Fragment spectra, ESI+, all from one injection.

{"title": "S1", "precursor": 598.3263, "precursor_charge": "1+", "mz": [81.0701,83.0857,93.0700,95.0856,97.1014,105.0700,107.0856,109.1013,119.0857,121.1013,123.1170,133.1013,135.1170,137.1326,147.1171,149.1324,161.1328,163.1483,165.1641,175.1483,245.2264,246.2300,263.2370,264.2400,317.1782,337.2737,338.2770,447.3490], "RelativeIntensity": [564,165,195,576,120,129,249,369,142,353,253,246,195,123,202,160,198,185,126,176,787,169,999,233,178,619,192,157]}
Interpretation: A weak lead: SQMG 18:2, C27H48O11S, [M+NH4]+. RT 5.0 min.
Peak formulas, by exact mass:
- 447.3490 C25H51O4S+
- 337.2737 C21H37O3+
- 317.1782 C16H29O4S+
- 263.2370 C18H31O+
- 245.2264 C18H29+
- 175.1483 C13H19+
- 165.1641 C12H21+
- 163.1483 C12H19+
- 161.1328 C12H17+
- 149.1324 C11H17+
- 147.1171 C11H15+
- 137.1326 C10H17+
- 135.1170 C10H15+
- 133.1013 C10H13+
- 123.1170 C9H15+
- 121.1013 C9H13+
- 119.0857 C9H11+
- 109.1013 C8H13+
- 107.0856 C8H11+
- 105.0700 C8H9+
- 97.1014 C7H13+
- 95.0856 C7H11+
- 93.0700 C7H9+
- 83.0857 C6H11+
- 81.0701 C6H9+

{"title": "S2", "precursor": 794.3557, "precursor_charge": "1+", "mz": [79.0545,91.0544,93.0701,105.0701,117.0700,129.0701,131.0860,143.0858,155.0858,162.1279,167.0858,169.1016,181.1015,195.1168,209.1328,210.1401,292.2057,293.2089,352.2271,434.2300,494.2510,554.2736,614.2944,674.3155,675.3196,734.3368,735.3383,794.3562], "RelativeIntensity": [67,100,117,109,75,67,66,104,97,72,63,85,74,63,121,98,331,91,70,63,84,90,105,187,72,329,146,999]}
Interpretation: Losses from the precursor: C2H4O2 to 734.3368, C6H12O6 to 614.2944. Fragments with one fitting formula: 169.1016 C13H13+, 162.1279 C11H16N+, 155.0858 C12H11+, 143.0858 C11H11+, 131.0860 C10H11+, 129.0701 C10H9+, 117.0700 C9H9+, 105.0701 C8H9+, 93.0701 C7H9+, 91.0544 C7H7+, 79.0545 C6H7+. Commonly read as 91.0544 (benzyl or tropylium), though other structures fit. RT 5.0 min.

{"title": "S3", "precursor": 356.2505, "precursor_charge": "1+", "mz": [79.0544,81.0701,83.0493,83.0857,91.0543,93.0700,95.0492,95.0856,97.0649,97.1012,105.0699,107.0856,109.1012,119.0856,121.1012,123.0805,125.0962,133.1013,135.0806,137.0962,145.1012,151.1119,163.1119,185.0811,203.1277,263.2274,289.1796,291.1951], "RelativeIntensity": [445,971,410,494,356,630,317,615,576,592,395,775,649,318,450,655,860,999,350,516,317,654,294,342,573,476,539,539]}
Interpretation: Fragments with one fitting formula: 145.1012 C11H13+, 133.1013 C10H13+, 121.1012 C9H13+, 119.0856 C9H11+, 109.1012 C8H13+, 107.0856 C8H11+, 105.0699 C8H9+, 97.1012 C7H13+, 95.0856 C7H11+, 93.0700 C7H9+, 91.0543 C7H7+, 83.0857 C6H11+, 81.0701 C6H9+, 79.0544 C6H7+. Commonly read as 91.0543 (benzyl or tropylium), though other structures fit. RT 5.1 min.

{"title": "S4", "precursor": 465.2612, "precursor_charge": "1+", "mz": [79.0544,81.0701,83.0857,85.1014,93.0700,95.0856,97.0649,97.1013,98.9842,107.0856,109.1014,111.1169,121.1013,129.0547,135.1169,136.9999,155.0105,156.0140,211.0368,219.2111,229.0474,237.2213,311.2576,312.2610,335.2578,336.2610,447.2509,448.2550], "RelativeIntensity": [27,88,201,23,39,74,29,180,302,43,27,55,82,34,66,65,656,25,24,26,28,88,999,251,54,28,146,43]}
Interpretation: Tentative composition C22H42O8P+. RT 5.1 min.
Peak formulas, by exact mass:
- 447.2509 C22H40O7P+
- 335.2578 C21H35O3+
- 311.2576 C19H35O3+
- 237.2213 C16H29O+
- 155.0105 C3H8O5P+
- 136.9999 C3H6O4P+
- 135.1169 C10H15+
- 121.1013 C9H13+
- 111.1169 C8H15+
- 107.0856 C8H11+
- 98.9842 H4O4P+
- 97.1013 C7H13+
- 95.0856 C7H11+
- 83.0857 C6H11+
- 81.0701 C6H9+

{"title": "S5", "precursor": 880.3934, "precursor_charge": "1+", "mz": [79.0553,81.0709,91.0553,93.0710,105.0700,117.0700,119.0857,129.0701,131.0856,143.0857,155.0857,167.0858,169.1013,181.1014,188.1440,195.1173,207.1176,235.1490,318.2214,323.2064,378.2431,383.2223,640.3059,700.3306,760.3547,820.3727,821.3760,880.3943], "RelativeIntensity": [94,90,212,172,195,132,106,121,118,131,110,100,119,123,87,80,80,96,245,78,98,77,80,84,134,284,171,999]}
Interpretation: Losses from the precursor: C2H4O2 to 820.3727, C6H12O6 to 700.3306. Fragments with one fitting formula: 169.1013 C13H13+, 155.0857 C12H11+, 143.0857 C11H11+, 131.0856 C10H11+, 129.0701 C10H9+, 119.0857 C9H11+, 117.0700 C9H9+, 105.0700 C8H9+, 93.0710 C7H9+, 91.0553 C7H7+, 81.0709 C6H9+, 79.0553 C6H7+. Commonly read as 91.0553 (benzyl or tropylium), though other structures fit. RT 5.1 min.

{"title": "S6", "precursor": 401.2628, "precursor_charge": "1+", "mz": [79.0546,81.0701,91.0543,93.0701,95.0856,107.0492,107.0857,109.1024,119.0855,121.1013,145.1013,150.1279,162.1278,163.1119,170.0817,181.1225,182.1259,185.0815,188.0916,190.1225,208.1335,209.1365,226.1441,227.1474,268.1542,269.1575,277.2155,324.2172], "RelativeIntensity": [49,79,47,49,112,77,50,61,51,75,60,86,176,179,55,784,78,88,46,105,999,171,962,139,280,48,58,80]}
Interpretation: Tentative composition C20H37N2O6+. RT 5.1 min.
Peak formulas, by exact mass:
- 324.2172 C18H30NO4+
- 277.2155 C18H29O2+
- 268.1542 C14H22NO4+
- 226.1441 C12H20NO3+
- 208.1335 C12H18NO2+
- 190.1225 C12H16NO+
- 188.0916 C8H14NO4+
- 185.0815 C9H13O4+
- 181.1225 C11H17O2+
- 170.0817 C8H12NO3+
- 163.1119 C11H15O+
- 162.1278 C11H16N+
- 150.1279 C10H16N+
- 145.1013 C11H13+
- 121.1013 C9H13+
- 119.0855 C9H11+
- 107.0857 C8H11+
- 107.0492 C7H7O+
- 95.0856 C7H11+
- 93.0701 C7H9+
- 91.0543 C7H7+
- 81.0701 C6H9+
- 79.0546 C6H7+

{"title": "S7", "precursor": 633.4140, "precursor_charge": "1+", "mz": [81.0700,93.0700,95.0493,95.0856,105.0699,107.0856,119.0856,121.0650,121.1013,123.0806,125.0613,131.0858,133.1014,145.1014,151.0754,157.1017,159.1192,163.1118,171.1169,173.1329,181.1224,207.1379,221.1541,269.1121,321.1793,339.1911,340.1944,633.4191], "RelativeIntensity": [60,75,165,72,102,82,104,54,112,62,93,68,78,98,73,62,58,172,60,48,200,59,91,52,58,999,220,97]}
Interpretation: Fragments with one fitting formula: 171.1169 C13H15+, 157.1017 C12H13+, 145.1014 C11H13+, 133.1014 C10H13+, 131.0858 C10H11+, 121.1013 C9H13+, 119.0856 C9H11+, 107.0856 C8H11+, 105.0699 C8H9+, 95.0856 C7H11+, 93.0700 C7H9+, 81.0700 C6H9+. RT 5.1 min.

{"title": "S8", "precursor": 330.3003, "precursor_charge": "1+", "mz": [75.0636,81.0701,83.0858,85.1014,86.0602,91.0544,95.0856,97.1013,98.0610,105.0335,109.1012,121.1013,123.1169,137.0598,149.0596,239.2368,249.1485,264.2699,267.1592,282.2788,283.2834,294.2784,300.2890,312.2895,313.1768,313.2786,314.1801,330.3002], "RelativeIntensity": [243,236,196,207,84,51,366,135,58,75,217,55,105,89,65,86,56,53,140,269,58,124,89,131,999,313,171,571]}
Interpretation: Tentative composition C19H40NO3+. RT 5.1 min.
Peak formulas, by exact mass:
- 330.3002 precursor
- 312.2895 C19H38NO2+
- 300.2890 C18H38NO2+
- 294.2784 C19H36NO+
- 282.2788 C18H36NO+
- 264.2699 C18H34N+
- 239.2368 C16H31O+
- 123.1169 C9H15+
- 121.1013 C9H13+
- 109.1012 C8H13+
- 98.0610 C5H8NO+
- 97.1013 C7H13+
- 95.0856 C7H11+
- 91.0544 C7H7+
- 86.0602 C4H8NO+
- 85.1014 C6H13+
- 83.0858 C6H11+
- 81.0701 C6H9+

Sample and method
Sample origin: Zea mays
Acquired on: Q-Exactive
Preparation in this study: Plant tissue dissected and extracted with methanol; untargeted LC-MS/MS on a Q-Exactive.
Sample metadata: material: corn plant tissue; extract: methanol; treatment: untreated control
Data set: Corn-Bacillus Interaction V
Tags: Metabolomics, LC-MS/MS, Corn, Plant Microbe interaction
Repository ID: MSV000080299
